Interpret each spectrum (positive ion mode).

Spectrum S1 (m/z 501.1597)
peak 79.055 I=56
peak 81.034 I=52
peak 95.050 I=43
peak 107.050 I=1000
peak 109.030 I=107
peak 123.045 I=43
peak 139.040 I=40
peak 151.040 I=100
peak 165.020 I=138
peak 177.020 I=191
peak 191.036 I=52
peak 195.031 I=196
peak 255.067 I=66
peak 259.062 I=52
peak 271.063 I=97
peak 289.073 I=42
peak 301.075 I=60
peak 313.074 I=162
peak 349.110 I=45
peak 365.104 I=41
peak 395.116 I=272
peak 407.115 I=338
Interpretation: C29H25O8+; most likely C29H24O8 as [M+H]+. No structure assigned. This scan alone may not settle the call. Confidence 0.86. Eluted at 372 s.
Annotated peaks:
- 407.115 C23H19O7+ loss of C6H6O
- 395.116 C22H19O7+
- 365.104 C21H17O6+
- 349.110 C21H17O5+
- 313.074 C17H13O6+
- 301.075 C16H13O6+
- 289.073 C15H13O6+
- 271.063 C15H11O5+
- 259.062 C14H11O5+
- 255.067 C15H11O4+
- 195.031 C9H7O5+
- 191.036 C10H7O4+
- 177.020 C9H5O4+
- 165.020 C8H5O4+
- 151.040 C8H7O3+
- 139.040 C7H7O3+
- 123.045 C7H7O2+
- 109.030 C6H5O2+
- 107.050 C7H7O+
- 95.050 C6H7O+
- 81.034 C5H5O+
- 79.055 C6H7+
Possible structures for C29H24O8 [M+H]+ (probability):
- gericudranin D, O=C1c2c(O)c(Cc3ccc(O)cc3)c(O)c(Cc3ccc(O)cc3)c2OC(c2ccc(O)cc2)C1O 0.11
- something else 0.89

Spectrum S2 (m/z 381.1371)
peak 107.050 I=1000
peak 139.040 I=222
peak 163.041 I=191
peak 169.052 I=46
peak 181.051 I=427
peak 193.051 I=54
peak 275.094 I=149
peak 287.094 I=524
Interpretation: C22H21O6+; most likely C22H20O6 as [M+H]+. No structure assigned. This scan alone may not settle the call. Confidence 0.90. Eluted at 374 s.
Annotated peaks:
- 287.094 C16H15O5+ loss of C6H6O
- 275.094 C15H15O5+
- 193.051 C10H9O4+
- 181.051 C9H9O4+
- 169.052 C8H9O4+
- 163.041 C9H7O3+
- 139.040 C7H7O3+
- 107.050 C7H7O+
Possible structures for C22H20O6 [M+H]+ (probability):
- O=C(CCc1ccc(O)cc1)c1c(O)cc(O)c(Cc2ccccc2O)c1O (in silico) 0.14
- CC(=O)c1c(O)c(Cc2ccccc2O)c(O)c(Cc2ccccc2O)c1O 0.03
- something else 0.83

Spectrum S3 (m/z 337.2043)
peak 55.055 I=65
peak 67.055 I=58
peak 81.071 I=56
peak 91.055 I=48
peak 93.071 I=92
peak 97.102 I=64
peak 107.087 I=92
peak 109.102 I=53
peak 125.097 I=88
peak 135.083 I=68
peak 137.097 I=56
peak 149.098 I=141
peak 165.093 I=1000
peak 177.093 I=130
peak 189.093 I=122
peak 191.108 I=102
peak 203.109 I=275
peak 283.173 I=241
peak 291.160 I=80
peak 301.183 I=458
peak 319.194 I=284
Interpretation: The ion is C19H29O5+. This scan alone may not settle the call. Confidence 0.94. Eluted at 374 s.
Annotated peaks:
- 319.194 C19H27O4+ loss of H2O
- 301.183 C19H25O3+ loss of 2 H2O
- 291.160 C17H23O4+ loss of C2H6O
- 283.173 C19H23O2+ loss of 3 H2O
- 203.109 C13H15O2+
- 191.108 C12H15O2+
- 189.093 C12H13O2+
- 177.093 C11H13O2+
- 165.093 C10H13O2+
- 149.098 C10H13O+
- 137.097 C9H13O+
- 135.083 C9H11O+
- 125.097 C8H13O+
- 109.102 C8H13+
- 107.087 C8H11+
- 97.102 C7H13+
- 93.071 C7H9+
- 91.055 C7H7+
- 81.071 C6H9+
- 67.055 C5H7+
- 55.055 C4H7+

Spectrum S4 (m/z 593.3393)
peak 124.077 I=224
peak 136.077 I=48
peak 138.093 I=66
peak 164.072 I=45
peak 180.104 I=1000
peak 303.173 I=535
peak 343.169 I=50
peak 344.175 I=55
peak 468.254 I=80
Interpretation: Likely Urobilinogen, CCC1=C(C)C(Cc2[nH]c(Cc3[nH]c(CC4NC(=O)C(C)=C4CC)c(C)c3CCC(=O)O)c(CCC(=O)O)c2C)NC1=O (C33H44N4O6, [M+H]+). Likely class: Tetrapyrroles and derivatives. Confidence 0.71. Eluted at 374 s.
Annotated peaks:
- 344.175 C22H22N3O+
- 180.104 C10H14NO2+
- 164.072 C9H10NO2+
- 138.093 C8H12NO+
- 136.077 C8H10NO+
- 124.077 C7H10NO+
Possible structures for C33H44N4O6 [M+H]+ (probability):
- Urobilinogen, CCC1=C(C)C(Cc2[nH]c(Cc3[nH]c(CC4NC(=O)C(C)=C4CC)c(C)c3CCC(=O)O)c(CCC(=O)O)c2C)NC1=O 0.71
- CCC1=C(C)C(Cc2[nH]c(Cc3[nH]c(CC4NC(=O)C(CC)=C4C)c(C)c3CCC(=O)O)c(CCC(=O)O)c2C)NC1=O 0.06
- something else 0.23

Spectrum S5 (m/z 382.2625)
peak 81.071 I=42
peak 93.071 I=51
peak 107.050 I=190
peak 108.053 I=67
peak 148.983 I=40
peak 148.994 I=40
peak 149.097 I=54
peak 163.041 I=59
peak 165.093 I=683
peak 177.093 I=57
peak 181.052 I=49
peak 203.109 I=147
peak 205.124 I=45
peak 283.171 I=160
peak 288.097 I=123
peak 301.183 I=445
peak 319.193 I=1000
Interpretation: Best ion formula, uncertain: C21H36NO5+. Confidence 0.77. Eluted at 374 s.
Annotated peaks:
- 319.193 C19H27O4+ loss of C2H9NO
- 301.183 C19H25O3+ loss of C2H11NO2
- 283.171 C19H23O2+ loss of C2H13NO3
- 205.124 C13H17O2+
- 203.109 C13H15O2+
- 181.052 C9H9O4+
- 177.093 C11H13O2+
- 165.093 C10H13O2+
- 163.041 C9H7O3+
- 149.097 C10H13O+
- 107.050 C7H7O+
- 93.071 C7H9+
- 81.071 C6H9+

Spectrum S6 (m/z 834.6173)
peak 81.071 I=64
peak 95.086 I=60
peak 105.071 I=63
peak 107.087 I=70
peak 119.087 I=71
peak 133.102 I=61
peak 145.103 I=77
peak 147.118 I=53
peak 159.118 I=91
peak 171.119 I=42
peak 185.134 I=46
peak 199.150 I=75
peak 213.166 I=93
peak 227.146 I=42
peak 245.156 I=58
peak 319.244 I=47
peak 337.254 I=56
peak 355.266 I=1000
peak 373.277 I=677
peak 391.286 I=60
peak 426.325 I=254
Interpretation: [2M+NH4]+ of C24H40O5; best candidate, uncertain: cholic acid, CC(CCC(=O)O)C1CCC2C3C(O)CC4CC(O)CCC4(C)C3CC(O)C12C. Likely class: Steroids and steroid derivatives. Another ion of the same compound would help confirm this. Confidence 0.51. Eluted at 374 s.
Annotated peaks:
- 426.325 C24H44NO5+
- 391.286 C24H39O4+
- 373.277 C24H37O3+
- 355.266 C24H35O2+
- 337.254 C24H33O+
- 319.244 C24H31+
- 245.156 C16H21O2+
- 227.146 C16H19O+
- 213.166 C16H21+
- 199.150 C15H19+
- 185.134 C14H17+
- 171.119 C13H15+
- 159.118 C12H15+
- 147.118 C11H15+
- 145.103 C11H13+
- 133.102 C10H13+
- 119.087 C9H11+
- 107.087 C8H11+
- 105.071 C8H9+
- 95.086 C7H11+
- 81.071 C6H9+

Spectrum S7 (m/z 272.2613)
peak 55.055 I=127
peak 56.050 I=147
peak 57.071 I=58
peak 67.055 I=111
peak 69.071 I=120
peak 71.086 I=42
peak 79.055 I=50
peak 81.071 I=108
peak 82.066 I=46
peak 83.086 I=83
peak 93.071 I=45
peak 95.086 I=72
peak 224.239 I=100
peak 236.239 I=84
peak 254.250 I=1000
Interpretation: C16H34NO2+; most likely C16H33NO2 as [M+H]+. No structure assigned. This scan alone may not settle the call. Confidence 0.79. Eluted at 374 s.
Annotated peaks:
- 254.250 C16H32NO+ loss of H2O
- 236.239 C16H30N+ loss of 2 H2O
- 224.239 C15H30N+ loss of CH4O2
- 95.086 C7H11+
- 93.071 C7H9+
- 83.086 C6H11+
- 82.066 C5H8N+
- 81.071 C6H9+
- 79.055 C6H7+
- 71.086 C5H11+
- 69.071 C5H9+
- 67.055 C5H7+
- 57.071 C4H9+
- 56.050 C3H6N+
- 55.055 C4H7+
Possible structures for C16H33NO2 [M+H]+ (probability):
- 3-dehydrohexadecasphinganine, CCCCCCCCCCCCCC(=O)C(N)CO 0.10
- CCCCCCCCCCC1CCC(O)C(CO)N1 (in silico) 0.05
- 2-dodecyl-4-(hydroxymethyl)azetidin-3-ol, CCCCCCCCCCCCC1NC(CO)C1O 0.04
- something else 0.81

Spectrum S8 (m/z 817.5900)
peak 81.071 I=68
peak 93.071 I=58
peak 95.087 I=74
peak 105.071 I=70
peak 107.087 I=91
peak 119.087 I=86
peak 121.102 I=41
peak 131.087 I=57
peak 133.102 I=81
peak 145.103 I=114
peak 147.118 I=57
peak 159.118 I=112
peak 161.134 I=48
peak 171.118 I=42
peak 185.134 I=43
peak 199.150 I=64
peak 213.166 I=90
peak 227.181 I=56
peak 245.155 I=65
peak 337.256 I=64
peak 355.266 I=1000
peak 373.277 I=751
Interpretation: The ion is C48H81O10+. This scan alone may not settle the call. Confidence 0.90. Eluted at 375 s.
Annotated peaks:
- 373.277 C24H37O3+
- 355.266 C24H35O2+
- 245.155 C16H21O2+
- 227.181 C17H23+
- 213.166 C16H21+
- 199.150 C15H19+
- 185.134 C14H17+
- 171.118 C13H15+
- 161.134 C12H17+
- 159.118 C12H15+
- 147.118 C11H15+
- 145.103 C11H13+
- 133.102 C10H13+
- 131.087 C10H11+
- 121.102 C9H13+
- 119.087 C9H11+
- 107.087 C8H11+
- 105.071 C8H9+
- 95.087 C7H11+
- 93.071 C7H9+
- 81.071 C6H9+
Possible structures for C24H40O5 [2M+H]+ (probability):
- cholic acid, CC(CCC(=O)O)C1CCC2C3C(O)CC4CC(O)CCC4(C)C3CC(O)C12C 0.30
- something else 0.70

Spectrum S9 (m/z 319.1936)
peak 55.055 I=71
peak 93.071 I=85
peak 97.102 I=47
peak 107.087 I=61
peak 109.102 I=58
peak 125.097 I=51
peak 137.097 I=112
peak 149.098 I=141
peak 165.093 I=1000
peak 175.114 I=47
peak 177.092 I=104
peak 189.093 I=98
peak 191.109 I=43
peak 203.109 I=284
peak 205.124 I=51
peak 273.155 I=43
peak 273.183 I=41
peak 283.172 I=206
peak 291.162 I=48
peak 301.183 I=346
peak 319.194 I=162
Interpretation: C19H27O4+; most likely C19H26O4 as [M+H]+. No structure assigned. Confidence 0.86. Eluted at 375 s.
Annotated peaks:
- 319.194 C19H27O4+ (precursor)
- 301.183 C19H25O3+ loss of H2O
- 291.162 C17H23O4+ loss of C2H4
- 283.172 C19H23O2+ loss of 2 H2O
- 273.183 C18H25O2+ loss of CH2O2
- 205.124 C13H17O2+
- 203.109 C13H15O2+
- 191.109 C12H15O2+
- 189.093 C12H13O2+
- 177.092 C11H13O2+
- 175.114 C12H15O+
- 165.093 C10H13O2+
- 149.098 C10H13O+
- 137.097 C9H13O+
- 125.097 C8H13O+
- 109.102 C8H13+
- 107.087 C8H11+
- 97.102 C7H13+
- 93.071 C7H9+
- 55.055 C4H7+
Possible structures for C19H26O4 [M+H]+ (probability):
- Cc1c(C)c2c(c(C)c1O)C=CC(C)(CCCC(C)C(=O)O)O2 (in silico) 0.12
- something else 0.88

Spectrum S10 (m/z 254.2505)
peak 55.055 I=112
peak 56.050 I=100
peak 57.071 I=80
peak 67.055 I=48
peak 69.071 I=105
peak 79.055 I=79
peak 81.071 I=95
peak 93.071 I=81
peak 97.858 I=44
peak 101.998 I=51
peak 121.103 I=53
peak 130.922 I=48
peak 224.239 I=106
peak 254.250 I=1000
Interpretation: Best ion formula, uncertain: C16H32NO+. This scan alone may not settle the call. Confidence 0.90. Eluted at 376 s.
Annotated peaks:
- 254.250 C16H32NO+ (precursor)
- 224.239 C15H30N+ loss of CH2O
- 121.103 C9H13+
- 93.071 C7H9+
- 81.071 C6H9+
- 79.055 C6H7+
- 69.071 C5H9+
- 67.055 C5H7+
- 57.071 C4H9+
- 56.050 C3H6N+
- 55.055 C4H7+

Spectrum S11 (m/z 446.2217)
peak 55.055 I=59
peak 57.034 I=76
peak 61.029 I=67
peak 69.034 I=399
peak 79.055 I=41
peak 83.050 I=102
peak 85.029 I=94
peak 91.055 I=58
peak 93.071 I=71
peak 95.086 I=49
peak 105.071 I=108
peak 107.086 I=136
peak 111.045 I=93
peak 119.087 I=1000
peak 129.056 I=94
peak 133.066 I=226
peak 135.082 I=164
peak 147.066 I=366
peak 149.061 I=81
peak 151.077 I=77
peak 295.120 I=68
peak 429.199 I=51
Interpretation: By mass alone: 107.086 C8H11+, 93.071 C7H9+, 91.055 C7H7+, 61.029 C2H5O2+, 57.034 C3H5O+, 55.055 C4H7+. Tentative formulas, best first: C21H36NO7S+, score 0.47; C24H32NO7+, score 0.27; C17H36NO12+, score 0.18. Eluted at 376 s.

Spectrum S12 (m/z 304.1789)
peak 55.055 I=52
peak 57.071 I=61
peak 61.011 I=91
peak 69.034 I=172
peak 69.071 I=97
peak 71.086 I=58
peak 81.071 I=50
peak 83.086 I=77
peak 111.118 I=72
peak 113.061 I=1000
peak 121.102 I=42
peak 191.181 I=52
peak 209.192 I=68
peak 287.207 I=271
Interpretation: [M+NH4]+ of C14H22O6; best candidate, uncertain: C=C(C)C(=O)OCCOCCOCCOC(=O)C(=C)C. Confidence 0.53. Eluted at 379 s.
Annotated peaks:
- 121.102 C9H13+
- 113.061 C6H9O2+
- 111.118 C8H15+
- 83.086 C6H11+
- 81.071 C6H9+
- 71.086 C5H11+
- 69.071 C5H9+
- 69.034 C4H5O+
- 57.071 C4H9+
- 55.055 C4H7+
Possible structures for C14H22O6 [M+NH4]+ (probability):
- C=C(C)C(=O)OCCOCCOCCOC(=O)C(=C)C 0.53
- something else 0.47

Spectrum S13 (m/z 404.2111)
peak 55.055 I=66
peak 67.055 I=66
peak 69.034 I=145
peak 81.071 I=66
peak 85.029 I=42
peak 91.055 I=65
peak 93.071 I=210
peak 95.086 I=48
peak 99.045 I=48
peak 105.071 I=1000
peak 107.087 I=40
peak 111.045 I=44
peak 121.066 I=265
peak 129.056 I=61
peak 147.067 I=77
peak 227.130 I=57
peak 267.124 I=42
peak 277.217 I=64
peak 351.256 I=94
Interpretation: [M+H-H2O]+ of C23H27N5O3; a weak lead is Prazobind, COc1cc2nc(N3CCN(C(=O)C4=CC5C=CC4CC5)CC3)nc(N)c2cc1OC or something close to it. This scan alone may not settle the call. Confidence 0.67. Eluted at 380 s.
Annotated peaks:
- 267.124 C15H15N4O+
- 227.130 C13H15N4+
- 147.067 C7H7N4+
- 121.066 C8H9O+
- 111.045 C6H7O2+
- 107.087 C8H11+
- 105.071 C8H9+
- 99.045 C5H7O2+
- 95.086 C7H11+
- 93.071 C7H9+
- 91.055 C7H7+
- 85.029 C4H5O2+
- 81.071 C6H9+
- 69.034 C4H5O+
- 67.055 C5H7+
- 55.055 C4H7+
Possible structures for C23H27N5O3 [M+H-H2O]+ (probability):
- Prazobind, COc1cc2nc(N3CCN(C(=O)C4=CC5C=CC4CC5)CC3)nc(N)c2cc1OC 0.30
- something else 0.70

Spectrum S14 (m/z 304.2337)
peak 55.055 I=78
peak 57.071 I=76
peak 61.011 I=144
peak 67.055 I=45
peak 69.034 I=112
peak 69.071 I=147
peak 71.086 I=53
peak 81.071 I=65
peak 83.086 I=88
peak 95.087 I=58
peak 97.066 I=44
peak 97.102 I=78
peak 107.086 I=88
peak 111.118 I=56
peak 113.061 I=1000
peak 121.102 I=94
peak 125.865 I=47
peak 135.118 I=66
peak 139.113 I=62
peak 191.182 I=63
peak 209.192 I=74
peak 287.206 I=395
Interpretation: Best ion formula, uncertain: C16H34NO2S+. This scan alone may not settle the call. Confidence 0.84. Eluted at 380 s.
Annotated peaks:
- 287.206 C16H31O2S+ loss of NH3
- 209.192 C14H25O+ loss of C2H9NOS
- 191.182 C14H23+
- 139.113 C9H15O+
- 135.118 C10H15+
- 121.102 C9H13+
- 113.061 C6H9O2+
- 111.118 C8H15+
- 107.086 C8H11+
- 97.102 C7H13+
- 97.066 C6H9O+
- 95.087 C7H11+
- 83.086 C6H11+
- 81.071 C6H9+
- 71.086 C5H11+
- 69.071 C5H9+
- 69.034 C4H5O+
- 67.055 C5H7+
- 61.011 C2H5S+
- 57.071 C4H9+
- 55.055 C4H7+

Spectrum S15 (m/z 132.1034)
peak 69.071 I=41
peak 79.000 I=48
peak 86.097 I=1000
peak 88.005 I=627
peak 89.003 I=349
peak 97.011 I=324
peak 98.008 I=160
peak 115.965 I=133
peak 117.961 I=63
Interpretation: Best ion formula, uncertain: C6H14NO2+. This scan alone may not settle the call. Much of the strong signal is not assigned to this ion. Eluted at 382 s.

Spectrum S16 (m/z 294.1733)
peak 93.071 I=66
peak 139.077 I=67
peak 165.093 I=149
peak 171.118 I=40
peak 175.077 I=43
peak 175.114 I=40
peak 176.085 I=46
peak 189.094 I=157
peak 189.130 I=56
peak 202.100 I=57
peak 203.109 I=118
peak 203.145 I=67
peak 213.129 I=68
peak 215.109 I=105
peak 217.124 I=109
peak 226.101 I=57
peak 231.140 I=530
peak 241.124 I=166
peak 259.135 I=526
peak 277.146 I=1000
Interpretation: C16H24NO4+; most likely C16H20O4 as [M+NH4]+. No structure assigned. This scan alone may not settle the call. Confidence 0.78. Eluted at 382 s.
Annotated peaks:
- 277.146 C16H21O4+ loss of NH3
- 259.135 C16H19O3+ loss of H2O + NH3
- 241.124 C16H17O2+ loss of 2 H2O + NH3
- 231.140 C15H19O2+ loss of CH5NO2
- 217.124 C14H17O2+ loss of C2H7NO2
- 215.109 C14H15O2+ loss of C2H9NO2
- 213.129 C15H17O+ loss of CH7NO3
- 203.145 C14H19O+ loss of C2H5NO3
- 203.109 C13H15O2+ loss of C3H9NO2
- 189.130 C13H17O+
- 189.094 C12H13O2+
- 175.114 C12H15O+
- 175.077 C11H11O2+
- 171.118 C13H15+
- 165.093 C10H13O2+
- 139.077 C8H11O2+
- 93.071 C7H9+
Possible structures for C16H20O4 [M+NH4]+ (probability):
- CC1=C(C)C(=O)C(CCC2(C)CCC(=O)O2)=C(C)C1=O 0.19
- something else 0.81

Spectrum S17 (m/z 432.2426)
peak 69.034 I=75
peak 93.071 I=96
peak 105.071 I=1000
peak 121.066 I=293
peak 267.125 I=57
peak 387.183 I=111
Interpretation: C24H34NO6+; most likely C24H30O6 as [M+NH4]+. No structure assigned. This scan alone may not settle the call. Confidence 0.79. Eluted at 382 s.
Annotated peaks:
- 387.183 C22H27O6+ loss of C2H7N
- 267.125 C14H19O5+
- 121.066 C8H9O+
- 105.071 C8H9+
- 93.071 C7H9+
- 69.034 C4H5O+
Possible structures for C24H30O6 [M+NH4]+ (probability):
- Dimethyldibenzylidene sorbitol, Cc1ccc(C2OC3COC(c4ccc(C)c(C)c4)OC3C(C(O)CO)O2)cc1C 0.09
- Cc1ccc(C2OC3COC(c4ccc(C(C)C)cc4)OC3C(C(O)CO)O2)cc1 (in silico) 0.07
- Cc1ccc(C2OC3COC(c4ccc(C)cc4C)OC3C(C(O)CO)O2)c(C)c1 0.04
- CCc1ccc(C2OC3COC(c4ccc(CC)cc4)OC3C(C(O)CO)O2)cc1 0.03
- something else 0.77

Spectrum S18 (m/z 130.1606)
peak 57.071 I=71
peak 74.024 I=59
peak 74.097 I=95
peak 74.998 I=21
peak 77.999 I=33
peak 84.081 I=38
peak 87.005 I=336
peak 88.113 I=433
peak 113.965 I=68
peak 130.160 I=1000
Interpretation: The ion is C8H20N+. Likely class: Organonitrogen compounds. This scan alone may not settle the call. Confidence 0.97. Eluted at 385 s.
Annotated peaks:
- 130.160 C8H20N+ (precursor)
- 88.113 C5H14N+ loss of C3H6
- 74.097 C4H12N+ loss of C4H8
- 57.071 C4H9+ loss of C4H11N

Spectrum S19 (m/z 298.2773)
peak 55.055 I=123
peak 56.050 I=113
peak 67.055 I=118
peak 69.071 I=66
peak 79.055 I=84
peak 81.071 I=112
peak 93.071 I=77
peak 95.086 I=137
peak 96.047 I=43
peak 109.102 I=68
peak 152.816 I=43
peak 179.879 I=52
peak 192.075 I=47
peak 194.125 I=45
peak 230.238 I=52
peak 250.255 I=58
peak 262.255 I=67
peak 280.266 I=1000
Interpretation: Best ion formula, uncertain: C18H36NO2+. Another ion of the same compound would help confirm this. Confidence 0.64. Eluted at 385 s.
Annotated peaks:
- 280.266 C18H34NO+ loss of H2O
- 262.255 C18H32N+ loss of 2 H2O
- 250.255 C17H32N+ loss of CH4O2
- 109.102 C8H13+
- 95.086 C7H11+
- 93.071 C7H9+
- 81.071 C6H9+
- 79.055 C6H7+
- 69.071 C5H9+
- 67.055 C5H7+
- 56.050 C3H6N+
- 55.055 C4H7+

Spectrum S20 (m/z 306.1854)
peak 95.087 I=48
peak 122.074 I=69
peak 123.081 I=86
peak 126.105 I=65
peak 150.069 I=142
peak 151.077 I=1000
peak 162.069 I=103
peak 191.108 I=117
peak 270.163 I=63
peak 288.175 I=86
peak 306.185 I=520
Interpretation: Tentative formulas, best first: C13H28N3O3S+, score 0.09. Eluted at 386 s.

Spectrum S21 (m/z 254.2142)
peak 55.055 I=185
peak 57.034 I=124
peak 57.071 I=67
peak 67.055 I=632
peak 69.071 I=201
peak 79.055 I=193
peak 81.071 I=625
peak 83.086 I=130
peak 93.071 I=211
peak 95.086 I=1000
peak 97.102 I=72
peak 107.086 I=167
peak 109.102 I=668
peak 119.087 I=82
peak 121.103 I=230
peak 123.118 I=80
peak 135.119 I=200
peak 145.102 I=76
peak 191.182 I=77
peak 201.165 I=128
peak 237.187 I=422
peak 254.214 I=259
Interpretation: Best ion formula, uncertain: C15H28NO2+. Possibly formed in the source. Confidence 0.60. Eluted at 386 s.
Annotated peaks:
- 254.214 C15H28NO2+ (precursor)
- 237.187 C15H25O2+ loss of NH3
- 201.165 C15H21+ loss of 2 H2O + NH3
- 191.182 C14H23+ loss of CH5NO2
- 135.119 C10H15+
- 123.118 C9H15+
- 121.103 C9H13+
- 119.087 C9H11+
- 109.102 C8H13+
- 107.086 C8H11+
- 97.102 C7H13+
- 95.086 C7H11+
- 93.071 C7H9+
- 83.086 C6H11+
- 81.071 C6H9+
- 79.055 C6H7+
- 69.071 C5H9+
- 67.055 C5H7+
- 57.071 C4H9+
- 57.034 C3H5O+
- 55.055 C4H7+

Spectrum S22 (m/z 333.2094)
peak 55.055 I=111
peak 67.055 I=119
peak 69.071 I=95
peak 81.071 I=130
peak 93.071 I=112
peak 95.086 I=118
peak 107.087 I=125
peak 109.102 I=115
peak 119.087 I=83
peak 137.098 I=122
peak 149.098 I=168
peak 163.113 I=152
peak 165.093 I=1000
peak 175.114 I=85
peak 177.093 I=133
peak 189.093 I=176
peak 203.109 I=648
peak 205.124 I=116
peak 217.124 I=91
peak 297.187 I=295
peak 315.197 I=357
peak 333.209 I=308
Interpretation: The ion is C20H29O4+. This scan alone may not settle the call. Confidence 0.95. Eluted at 387 s.
Annotated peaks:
- 333.209 C20H29O4+ (precursor)
- 315.197 C20H27O3+ loss of H2O
- 297.187 C20H25O2+ loss of 2 H2O
- 217.124 C14H17O2+
- 205.124 C13H17O2+
- 203.109 C13H15O2+
- 189.093 C12H13O2+
- 177.093 C11H13O2+
- 175.114 C12H15O+
- 165.093 C10H13O2+
- 163.113 C11H15O+
- 149.098 C10H13O+
- 137.098 C9H13O+
- 119.087 C9H11+
- 109.102 C8H13+
- 107.087 C8H11+
- 95.086 C7H11+
- 93.071 C7H9+
- 81.071 C6H9+
- 69.071 C5H9+
- 67.055 C5H7+
- 55.055 C4H7+

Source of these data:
Source: Mus musculus
Acquired on: Q Exactive
Title: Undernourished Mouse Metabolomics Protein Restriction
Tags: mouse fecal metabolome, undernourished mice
